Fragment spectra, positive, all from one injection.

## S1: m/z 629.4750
629.474 | 100 precursor
563.466 | 12
327.250 | 8
519.442 | 7 C33H59O4+
407.315 | 6 C25H43O4+
325.234 | 4
491.409 | 4
513.387 | 4 C31H54NaO4+
564.468 | 4
349.235 | 4
95.084 | 3
520.443 | 3
135.115 | 3 C10H15+
347.218 | 3
328.256 | 2
429.292 | 2 C25H42NaO4+
435.347 | 2 C27H47O4+
541.415 | 2
353.268 | 2 C21H37O4+
437.360 | 2
542.426 | 2
ID: Ion formula probably C37H66NaO6+. It comes off at 11.8 min.

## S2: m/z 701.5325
701.533 | 100 precursor
699.518 | 21
293.207 | 7 C16H30NaO3+
613.482 | 6
321.240 | 5
419.277 | 4
614.484 | 4
447.309 | 3
317.208 | 3
291.194 | 2
409.331 | 2 C25H45O4+
383.316 | 2 C23H43O4+
319.227 | 2 C20H31O3+
585.441 | 2
289.176 | 1 C16H26NaO3+
611.474 | 1
420.279 | 1
381.298 | 1
557.418 | 1 C33H58NaO5+
586.455 | 1
265.180 | 1 C16H25O3+
294.212 | 1
431.314 | 1
591.514 | 1
397.294 | 1
501.354 | 1 C29H50NaO5+
699.426 | 1
137.133 | 1 C10H17+
ID: Ion formula probably C41H74NaO7+. A better scan would help confirm this. It comes off at 11.6 min.

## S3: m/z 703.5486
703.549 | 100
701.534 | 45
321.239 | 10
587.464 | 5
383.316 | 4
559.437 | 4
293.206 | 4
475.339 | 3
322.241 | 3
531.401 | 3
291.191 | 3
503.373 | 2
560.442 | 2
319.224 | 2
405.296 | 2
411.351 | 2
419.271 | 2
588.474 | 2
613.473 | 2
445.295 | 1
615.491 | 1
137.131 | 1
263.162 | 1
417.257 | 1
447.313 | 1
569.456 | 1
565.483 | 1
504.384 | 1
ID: Ion formula probably C41H76NaO7+. It comes off at 12.0 min.

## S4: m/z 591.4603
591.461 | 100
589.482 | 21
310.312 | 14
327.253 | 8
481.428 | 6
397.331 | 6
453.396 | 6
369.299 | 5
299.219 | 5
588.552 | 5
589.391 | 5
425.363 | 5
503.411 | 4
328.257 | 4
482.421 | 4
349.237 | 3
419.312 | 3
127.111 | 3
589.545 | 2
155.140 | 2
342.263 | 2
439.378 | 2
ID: The ion is C34H64NaO6+. It comes off at 11.9 min.

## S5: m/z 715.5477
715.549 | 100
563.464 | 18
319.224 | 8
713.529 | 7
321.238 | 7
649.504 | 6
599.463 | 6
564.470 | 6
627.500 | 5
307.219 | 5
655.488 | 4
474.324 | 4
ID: Formula candidates: C39H75N2O9+ 0.08. It comes off at 11.9 min.

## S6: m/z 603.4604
603.461 | 100 precursor
299.224 | 12
321.202 | 6
465.395 | 6 C29H53O4+
437.360 | 6
487.368 | 4
409.335 | 3
466.401 | 3
460.353 | 3
127.111 | 3 C8H15O+
355.285 | 3 C21H39O4+
381.298 | 3
431.308 | 3 C25H44NaO4+
459.347 | 3
377.263 | 2 C21H38NaO4+
327.252 | 2
ID: The ion is C35H64NaO6+. Class: Glycerolipids. It comes off at 11.7 min.

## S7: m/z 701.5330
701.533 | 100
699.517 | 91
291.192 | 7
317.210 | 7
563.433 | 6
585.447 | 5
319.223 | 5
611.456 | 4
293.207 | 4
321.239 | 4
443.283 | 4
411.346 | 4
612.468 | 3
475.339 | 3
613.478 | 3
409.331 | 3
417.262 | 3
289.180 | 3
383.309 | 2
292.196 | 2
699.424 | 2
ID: Ion formula probably C41H74NaO7+. A better scan would help confirm this. It comes off at 11.5 min.

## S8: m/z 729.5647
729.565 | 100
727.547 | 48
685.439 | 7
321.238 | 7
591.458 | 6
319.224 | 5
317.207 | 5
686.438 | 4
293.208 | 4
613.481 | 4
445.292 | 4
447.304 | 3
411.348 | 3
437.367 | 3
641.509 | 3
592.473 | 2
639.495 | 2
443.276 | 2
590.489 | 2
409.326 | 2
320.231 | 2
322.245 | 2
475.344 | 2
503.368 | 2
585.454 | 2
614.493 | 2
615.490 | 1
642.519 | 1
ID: Ion formula probably C43H78NaO7+. A better scan would help confirm this. It comes off at 12.0 min.

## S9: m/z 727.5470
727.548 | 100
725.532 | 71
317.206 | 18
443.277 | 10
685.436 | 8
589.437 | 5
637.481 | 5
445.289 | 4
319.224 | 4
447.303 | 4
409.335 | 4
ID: Formula candidates: C40H75N2O9+ 0.11. It comes off at 11.6 min.

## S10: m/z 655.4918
655.491 | 100 precursor
589.483 | 21
590.479 | 7
355.286 | 7 C21H39O4+
545.456 | 6
517.429 | 6
591.461 | 5
539.405 | 4 C33H56NaO4+
433.334 | 3
ID: Likely formula C39H68O6 ([M+Na]+, ion C39H68NaO6+). Class: Glycerolipids. A better scan would help confirm this. It comes off at 11.9 min.

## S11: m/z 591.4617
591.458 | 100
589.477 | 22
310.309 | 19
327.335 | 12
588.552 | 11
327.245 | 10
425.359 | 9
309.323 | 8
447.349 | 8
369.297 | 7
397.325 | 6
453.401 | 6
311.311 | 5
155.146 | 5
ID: Ion formula probably C34H64NaO6+. A better scan would help confirm this. It comes off at 11.9 min.

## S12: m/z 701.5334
701.533 | 100 precursor
293.209 | 12
699.518 | 9
419.277 | 8
613.479 | 6
319.223 | 4
294.213 | 3
321.241 | 2
614.486 | 2
420.278 | 2
409.331 | 2
397.294 | 1
585.451 | 1 C35H62NaO5+
410.333 | 1
383.317 | 1 C23H43O4+
447.307 | 1
473.327 | 1
317.211 | 1 C20H29O3+
529.387 | 1 C31H54NaO5+
320.225 | 1
615.494 | 1
591.503 | 1
295.222 | 1 C16H32NaO3+
501.359 | 1
586.455 | 1
431.313 | 1
265.175 | 1 C14H26NaO3+
421.287 | 1
ID: Ion formula probably C41H74NaO7+. It comes off at 11.6 min.

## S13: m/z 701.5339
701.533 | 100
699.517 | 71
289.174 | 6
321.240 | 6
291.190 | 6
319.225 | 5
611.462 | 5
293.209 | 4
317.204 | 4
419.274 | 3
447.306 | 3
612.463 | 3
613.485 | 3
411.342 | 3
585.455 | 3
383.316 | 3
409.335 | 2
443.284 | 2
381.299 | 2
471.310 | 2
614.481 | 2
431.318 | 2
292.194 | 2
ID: Ion formula probably C41H74NaO7+. A better scan would help confirm this. It comes off at 11.5 min.

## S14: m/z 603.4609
603.460 | 100 precursor
299.221 | 13
465.395 | 10 C29H53O4+
437.363 | 7 C27H49O4+
321.206 | 6 C19H29O4+
487.376 | 6 C29H52NaO4+
459.343 | 5 C27H48NaO4+
127.112 | 4 C8H15O+
438.366 | 3
466.397 | 3
99.082 | 2
265.253 | 2 C18H33O+
381.307 | 2
409.326 | 2 C23H46NaO4+
300.224 | 1
488.382 | 1
327.252 | 1
322.204 | 1
95.086 | 1 C7H11+
460.349 | 1
493.426 | 1 C31H57O4+
135.117 | 1 C10H15+
349.232 | 1 C19H34NaO4+
403.281 | 1 C23H40NaO4+
467.399 | 1
109.100 | 1 C8H13+
601.541 | 1
ID: Ion formula probably C35H64NaO6+. It comes off at 11.7 min.

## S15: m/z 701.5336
701.534 | 100 precursor
319.223 | 10
613.481 | 7
293.208 | 7
615.497 | 5
445.292 | 4 C25H42NaO5+
383.317 | 4 C23H43O4+
630.473 | 4
614.478 | 3
321.244 | 3
409.334 | 2
419.274 | 2
291.195 | 2 C18H27O3+
631.487 | 2
447.304 | 2 C25H44NaO5+
563.457 | 2
431.309 | 2 C25H44NaO4+
320.227 | 2
616.501 | 1
564.467 | 1
591.496 | 1
699.572 | 1
384.315 | 1
294.211 | 1
295.221 | 1 C16H32NaO3+
421.295 | 1 C25H41O5+
448.309 | 1
410.334 | 1
ID: Ion formula probably C41H74NaO7+. It comes off at 11.8 min.

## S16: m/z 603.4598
603.460 | 100 precursor
493.426 | 13 C31H57O4+
299.221 | 11 C17H31O4+
321.202 | 7
515.409 | 6
409.330 | 6
494.431 | 5
431.317 | 4
155.142 | 3 C10H19O+
516.409 | 3
300.226 | 2
322.207 | 2
325.237 | 2 C19H33O4+
265.255 | 2
327.251 | 2
410.331 | 2
355.283 | 1
377.268 | 1
353.269 | 1 C21H37O4+
121.100 | 1 C9H13+
349.234 | 1
97.102 | 1 C7H13+
375.254 | 1
356.288 | 1
601.531 | 1
601.462 | 1
521.463 | 1
247.242 | 1 C18H31+
ID: Ion formula probably C35H64NaO6+. It comes off at 11.8 min.

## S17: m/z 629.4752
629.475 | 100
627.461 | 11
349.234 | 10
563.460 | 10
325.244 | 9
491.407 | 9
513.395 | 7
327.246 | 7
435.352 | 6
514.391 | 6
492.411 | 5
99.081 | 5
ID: Ion formula probably C37H66NaO6+. A better scan would help confirm this. It comes off at 11.8 min.

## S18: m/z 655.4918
655.492 | 100 precursor
589.480 | 19
355.282 | 11
377.267 | 8
545.456 | 6
455.312 | 5 C27H44NaO4+
429.299 | 5
590.484 | 5
591.458 | 5
567.432 | 5 C35H60NaO4+ (C4H8O2 lost)
353.267 | 4
407.314 | 4
375.253 | 4 C23H35O4+
517.430 | 4
123.118 | 4 C9H15+
477.194 | 4
ID: Likely formula C39H68O6 ([M+Na]+, ion C39H68NaO6+). Class: Glycerolipids. A better scan would help confirm this. It comes off at 11.9 min.

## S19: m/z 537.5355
282.279 | 100 C18H36NO+
283.282 | 17
299.305 | 15 C18H39N2O+
281.295 | 14 C18H37N2+
284.288 | 3
300.309 | 3
537.532 | 3 precursor
ID: Tentatively N-[2-(hexadecanoylamino)ethyl]hexadecanamide, CCCCCCCCCCCCCCCC(=O)NCCNC(=O)CCCCCCCCCCCCCCC or a related isomer (C34H68N2O2, [M+H]+). Class: Fatty Acyls. It comes off at 12.0 min.
Ranked candidates for C34H68N2O2 [M+H]+: N-[2-(hexadecanoylamino)ethyl]hexadecanamide, CCCCCCCCCCCCCCCC(=O)NCCNC(=O)CCCCCCCCCCCCCCC 0.68; other 0.32

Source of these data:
Source given for the study: food metagenome
Acquired on: maXis
Sample: material: cow milk; extract: ethanol; method: C18 reversed-phase UHPLC, maXis Impact, positive mode
Dataset: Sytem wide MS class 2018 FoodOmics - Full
